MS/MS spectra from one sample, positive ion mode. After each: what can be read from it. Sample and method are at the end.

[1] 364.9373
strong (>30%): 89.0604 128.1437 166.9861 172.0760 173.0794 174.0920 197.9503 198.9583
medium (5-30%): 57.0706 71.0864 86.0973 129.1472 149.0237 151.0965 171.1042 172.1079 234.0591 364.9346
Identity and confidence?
Reads as inorganic or metal-containing ion. A better scan would help confirm this. Estimated probability 0.77. tR 38.8 min.

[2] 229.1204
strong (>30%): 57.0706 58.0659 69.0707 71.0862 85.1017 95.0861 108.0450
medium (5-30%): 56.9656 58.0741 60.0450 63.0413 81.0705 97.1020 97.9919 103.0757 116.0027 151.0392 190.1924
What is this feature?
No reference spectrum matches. Formula: undetermined. Fragments with one fitting formula: 108.0450 C6H6NO+, 103.0757 C5H11O2+, 97.1020 C7H13+, 95.0861 C7H11+, 85.1017 C6H13+, 81.0705 C6H9+, 71.0862 C5H11+, 69.0707 C5H9+, 60.0450 C2H6NO+, 58.0659 C3H8N+, 57.0706 C4H9+. tR 38.8 min.

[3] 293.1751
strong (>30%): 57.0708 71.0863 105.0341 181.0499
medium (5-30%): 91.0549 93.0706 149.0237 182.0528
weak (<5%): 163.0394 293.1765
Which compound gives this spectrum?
Tentatively 4-O-(2-ethylhexyl) 1-O-methyl benzene-1,4-dicarboxylate, CCCCC(CC)COC(=O)c1ccc(C(=O)OC)cc1 or a related isomer (C17H24O4, [M+H]+). Likely class: Benzene and substituted derivatives. Estimated probability 0.51. tR 38.8 min.
Ranked candidates for C17H24O4 [M+H]+: 27% 4-O-(2-ethylhexyl) 1-O-methyl benzene-1,4-dicarboxylate, CCCCC(CC)COC(=O)c1ccc(C(=O)OC)cc1; 18% 1-O-methyl 4-O-octyl benzene-1,4-dicarboxylate, CCCCCCCCOC(=O)c1ccc(C(=O)OC)cc1; 55% none of these
Assigned peaks: 57.0708 C4H9+; 71.0863 C5H11+; 91.0549 C7H7+; 93.0706 C7H9+; 105.0341 C7H5O+; 149.0237 C8H5O3+; 163.0394 C9H7O3+; 181.0499 C9H9O4+; 293.1765 C17H25O4+ precursor

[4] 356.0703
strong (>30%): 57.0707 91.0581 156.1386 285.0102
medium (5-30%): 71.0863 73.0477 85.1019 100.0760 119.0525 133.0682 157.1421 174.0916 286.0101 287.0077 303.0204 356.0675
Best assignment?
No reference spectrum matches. Formula candidates: C17H14N3O4S+ (score 0.48, explains 65%). Fragments with one fitting formula: 100.0760 C5H10NO+, 85.1019 C6H13+, 71.0863 C5H11+, 57.0707 C4H9+. tR 38.9 min.

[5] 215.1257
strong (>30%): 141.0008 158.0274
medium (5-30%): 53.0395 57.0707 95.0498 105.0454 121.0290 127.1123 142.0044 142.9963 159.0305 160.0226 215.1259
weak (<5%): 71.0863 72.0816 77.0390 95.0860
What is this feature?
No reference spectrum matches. Formula: undetermined. Fragments with one fitting formula: 105.0454 C6H5N2+, 57.0707 C4H9+. tR 38.9 min.

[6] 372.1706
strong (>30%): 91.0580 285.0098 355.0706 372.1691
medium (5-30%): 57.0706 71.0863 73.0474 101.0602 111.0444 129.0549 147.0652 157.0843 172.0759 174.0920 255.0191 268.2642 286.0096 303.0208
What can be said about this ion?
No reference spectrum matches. Formula: undetermined. Fragments with one fitting formula: 111.0444 C6H7O2+, 101.0602 C5H9O2+, 71.0863 C5H11+, 57.0706 C4H9+. tR 38.9 min.

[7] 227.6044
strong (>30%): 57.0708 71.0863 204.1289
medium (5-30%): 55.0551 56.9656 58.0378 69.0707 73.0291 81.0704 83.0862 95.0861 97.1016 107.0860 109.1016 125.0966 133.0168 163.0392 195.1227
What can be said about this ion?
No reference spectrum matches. Formula: undetermined. tR 38.9 min.

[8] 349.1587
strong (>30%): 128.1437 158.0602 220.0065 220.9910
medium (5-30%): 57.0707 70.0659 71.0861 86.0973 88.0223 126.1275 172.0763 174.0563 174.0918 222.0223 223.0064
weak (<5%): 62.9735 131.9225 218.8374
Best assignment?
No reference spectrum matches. Formula candidates: C18H25N2O3S+ (score 0.66, explains 72%). If right, neutral C18H24N2O3S, [M+H]+. Assuming C18H25N2O3S+: peaks explained: 222.0223 C10H8NO3S+, 220.0065 C10H6NO3S+, 174.0563 C10H8NO2+, 172.0763 C11H10NO+, 158.0602 C10H8NO+, 128.1437 C8H18N+, 126.1275 C8H16N+, 88.0223 C3H6NS+, 86.0973 C5H12N+, 71.0861 C5H11+, 70.0659 C4H8N+, 57.0707 C4H9+. tR 38.9 min.

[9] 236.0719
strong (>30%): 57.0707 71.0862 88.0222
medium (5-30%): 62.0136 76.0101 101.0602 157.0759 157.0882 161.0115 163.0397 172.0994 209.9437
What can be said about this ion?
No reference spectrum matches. Formula candidates: C10H13F3NS+ (score 0.69, explains 55%). If right, neutral C10H12F3NS, [M+H]+. Assuming C10H13F3NS+: peaks explained: 163.0397 C7H9F2S+, 88.0222 C3H6NS+, 71.0862 C5H11+, 57.0707 C4H9+. tR 38.9 min.

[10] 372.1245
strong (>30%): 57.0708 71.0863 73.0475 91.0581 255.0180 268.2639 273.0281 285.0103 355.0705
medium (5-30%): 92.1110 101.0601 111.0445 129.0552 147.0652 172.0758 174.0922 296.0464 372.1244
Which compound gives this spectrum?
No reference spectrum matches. Formula: undetermined. Fragments with one fitting formula: 129.0552 C6H9O3+, 111.0445 C6H7O2+, 101.0601 C5H9O2+, 71.0863 C5H11+, 57.0708 C4H9+. tR 38.9 min.

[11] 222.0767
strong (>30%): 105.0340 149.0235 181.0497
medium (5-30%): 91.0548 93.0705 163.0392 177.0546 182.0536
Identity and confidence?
Ion formula probably C11H12NO4+. This spectrum alone may not be enough to confirm it. Estimated probability 0.67. tR 39.0 min.
Assigned peaks: 91.0548 C7H7+; 93.0705 C7H9+; 105.0340 C7H5O+; 149.0235 C8H5O3+ (loss of C3H7NO); 163.0392 C9H7O3+ (loss of C2H5NO); 177.0546 C10H9O3+ (loss of CH3NO); 181.0497 C9H9O4+ (loss of C2H3N)

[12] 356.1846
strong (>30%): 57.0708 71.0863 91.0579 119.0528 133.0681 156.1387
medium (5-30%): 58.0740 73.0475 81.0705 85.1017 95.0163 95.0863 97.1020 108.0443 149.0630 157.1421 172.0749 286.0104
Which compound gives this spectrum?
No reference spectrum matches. Formula: undetermined. Fragments with one fitting formula: 97.1020 C7H13+, 95.0863 C7H11+, 85.1017 C6H13+, 81.0705 C6H9+, 71.0863 C5H11+, 57.0708 C4H9+. tR 39.0 min.

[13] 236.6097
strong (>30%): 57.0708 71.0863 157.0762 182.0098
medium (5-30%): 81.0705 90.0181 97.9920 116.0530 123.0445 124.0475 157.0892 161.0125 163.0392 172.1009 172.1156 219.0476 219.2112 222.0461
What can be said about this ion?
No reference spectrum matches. Formula: undetermined. tR 39.0 min.

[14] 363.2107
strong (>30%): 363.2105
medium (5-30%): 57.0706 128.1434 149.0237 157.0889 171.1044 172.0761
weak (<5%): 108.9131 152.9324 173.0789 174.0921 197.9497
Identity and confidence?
Tentatively N,N-dibutyl-5-(dimethylamino)naphthalene-1-sulfonamide, CCCCN(CCCC)S(=O)(=O)c1cccc2c(N(C)C)cccc12 or a related isomer (C20H30N2O2S, [M+H]+). Likely class: Naphthalenes. Estimated probability 0.52. tR 39.1 min.
Ranked candidates for C20H30N2O2S [M+H]+: 18% N,N-dibutyl-5-(dimethylamino)naphthalene-1-sulfonamide, CCCCN(CCCC)S(=O)(=O)c1cccc2c(N(C)C)cccc12; 8% 5-(dimethylamino)-N-octylnaphthalene-1-sulfonamide, CCCCCCCCNS(=O)(=O)c1cccc2c(N(C)C)cccc12; 74% none of these
Assigned peaks: 57.0706 C4H9+; 128.1434 C8H18N+; 157.0889 C11H11N+•; 172.0761 C11H10NO+; 363.2105 C20H31N2O2S+ precursor

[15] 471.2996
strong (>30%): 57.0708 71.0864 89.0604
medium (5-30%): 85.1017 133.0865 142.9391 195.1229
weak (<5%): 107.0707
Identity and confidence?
Tentatively CCCCCCCCCCCCCCOCCOCCOCCOCCOS(=O)(=O)O or a related isomer (C22H46O8S, [M+H]+). Estimated probability 0.50. tR 39.1 min.
Ranked candidates for C22H46O8S [M+H]+: 29% CCCCCCCCCCCCCCOCCOCCOCCOCCOS(=O)(=O)O; 71% none of these
Assigned peaks: 57.0708 C4H9+; 71.0864 C5H11+; 85.1017 C6H13+; 89.0604 C4H9O2+; 107.0707 C4H11O3+; 133.0865 C6H13O3+; 195.1229 C8H19O5+

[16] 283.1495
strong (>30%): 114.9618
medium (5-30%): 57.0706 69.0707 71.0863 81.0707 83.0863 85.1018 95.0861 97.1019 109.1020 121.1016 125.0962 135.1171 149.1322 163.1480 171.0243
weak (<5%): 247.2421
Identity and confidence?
Ion C12H28O3PS+, likely [M+H]+ of C12H27O3PS; structure open. Estimated probability 0.77. tR 39.1 min.
Assigned peaks: 57.0706 C4H9+; 69.0707 C5H9+; 71.0863 C5H11+; 81.0707 C6H9+; 83.0863 C6H11+; 85.1018 C6H13+; 95.0861 C7H11+; 97.1019 C7H13+; 109.1020 C8H13+; 114.9618 H4O3PS+; 121.1016 C9H13+; 135.1171 C10H15+; 171.0243 C4H12O3PS+

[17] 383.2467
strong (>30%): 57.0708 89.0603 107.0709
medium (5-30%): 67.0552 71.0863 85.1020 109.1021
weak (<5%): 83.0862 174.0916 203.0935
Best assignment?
Tentatively 2-(2-tetradecoxyethoxy)ethyl hydrogen sulfate, CCCCCCCCCCCCCCOCCOCCOS(=O)(=O)O or a related isomer (C18H38O6S, [M+H]+). Likely class: Organic sulfuric acids and derivatives. Estimated probability 0.51. tR 39.1 min.
Ranked candidates for C18H38O6S [M+H]+: 38% 2-(2-tetradecoxyethoxy)ethyl hydrogen sulfate, CCCCCCCCCCCCCCOCCOCCOS(=O)(=O)O; 62% none of these
Assigned peaks: 57.0708 C4H9+; 67.0552 C5H7+; 71.0863 C5H11+; 83.0862 C6H11+; 85.1020 C6H13+; 89.0603 C4H9O2+; 107.0709 C4H11O3+; 109.1021 C8H13+

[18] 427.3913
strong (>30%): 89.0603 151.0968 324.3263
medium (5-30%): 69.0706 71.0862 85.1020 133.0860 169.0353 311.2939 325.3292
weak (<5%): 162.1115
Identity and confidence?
Ion formula C25H51N2O3+; adduct and structure open. tR 39.1 min.

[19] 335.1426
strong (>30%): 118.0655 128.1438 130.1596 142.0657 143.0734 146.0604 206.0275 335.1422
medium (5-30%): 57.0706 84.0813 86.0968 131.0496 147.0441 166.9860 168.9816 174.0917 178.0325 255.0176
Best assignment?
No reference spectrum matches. Formula candidates: C17H23N2O3S+ (score 0.58, explains 82%). If right, neutral C17H22N2O3S, [M+H]+. Assuming C17H23N2O3S+: fragments: 206.0275 C10H8NO2S+, 178.0325 C9H8NOS+, 147.0441 C9H7O2+, 146.0604 C9H8NO+, 142.0657 C10H8N+, 131.0496 C9H7O+, 128.1438 C8H18N+, 118.0655 C8H8N+, 86.0968 C5H12N+, 84.0813 C5H10N+, 57.0706 C4H9+. tR 39.1 min.

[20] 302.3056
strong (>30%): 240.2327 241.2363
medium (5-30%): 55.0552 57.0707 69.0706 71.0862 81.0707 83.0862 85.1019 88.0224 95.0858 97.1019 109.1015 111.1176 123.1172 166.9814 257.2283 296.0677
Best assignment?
Ion formula probably C18H40NO2+. Estimated probability 0.79. tR 39.1 min.
Assigned peaks: 55.0552 C4H7+; 57.0707 C4H9+; 69.0706 C5H9+; 71.0862 C5H11+; 81.0707 C6H9+; 83.0862 C6H11+; 85.1019 C6H13+; 95.0858 C7H11+; 97.1019 C7H13+; 109.1015 C8H13+; 111.1176 C8H15+; 123.1172 C9H15+; 240.2327 C15H30NO+ (loss of C3H10O)

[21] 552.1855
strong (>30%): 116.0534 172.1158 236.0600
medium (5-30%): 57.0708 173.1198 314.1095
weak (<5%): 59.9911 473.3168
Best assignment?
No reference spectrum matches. Formula candidates: C33H30NO5S+ (score 0.24, explains 90%). Fragments with one fitting formula: 57.0708 C4H9+. tR 39.1 min.

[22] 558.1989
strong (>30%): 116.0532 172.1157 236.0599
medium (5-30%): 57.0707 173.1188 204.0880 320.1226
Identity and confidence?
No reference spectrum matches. Formula candidates: C29H36NO6S2+ (score 0.25, explains 77%). Fragments with one fitting formula: 57.0707 C4H9+. tR 39.1 min.

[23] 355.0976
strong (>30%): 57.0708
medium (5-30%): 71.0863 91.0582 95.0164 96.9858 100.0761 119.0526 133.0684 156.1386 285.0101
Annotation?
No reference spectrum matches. Formula candidates: C15H19N2O6S+ (score 0.09, explains 77%). Fragments with one fitting formula: 100.0761 C5H10NO+, 71.0863 C5H11+, 57.0708 C4H9+. tR 39.1 min.

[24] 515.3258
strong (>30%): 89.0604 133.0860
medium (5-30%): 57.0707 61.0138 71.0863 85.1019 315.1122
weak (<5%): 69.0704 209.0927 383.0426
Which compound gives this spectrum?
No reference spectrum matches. Formula candidates: C24H51O9S+ (score 0.36, explains 84%). Fragments with one fitting formula: 89.0604 C4H9O2+, 85.1019 C6H13+, 71.0863 C5H11+, 57.0707 C4H9+. tR 39.1 min.

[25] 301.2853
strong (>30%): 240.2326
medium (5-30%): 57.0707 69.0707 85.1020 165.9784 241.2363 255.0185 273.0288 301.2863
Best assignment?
Tentatively lauramidopropyl dimethylamine oxide, CCCCCCCCCCCC(=O)NCCC[N+](C)(C)[O-] or a related isomer (C17H36N2O2, [M+H]+). Likely class: Fatty Acyls. Estimated probability 0.50. tR 39.1 min.
Ranked candidates for C17H36N2O2 [M+H]+: 41% lauramidopropyl dimethylamine oxide, CCCCCCCCCCCC(=O)NCCC[N+](C)(C)[O-]; 59% none of these
Assigned peaks: 57.0707 C4H9+; 69.0707 C5H9+; 85.1020 C6H13+; 240.2326 C15H30NO+ (loss of C2H7NO); 301.2863 C17H37N2O2+ precursor

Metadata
Source given for the study: environmental samples
Run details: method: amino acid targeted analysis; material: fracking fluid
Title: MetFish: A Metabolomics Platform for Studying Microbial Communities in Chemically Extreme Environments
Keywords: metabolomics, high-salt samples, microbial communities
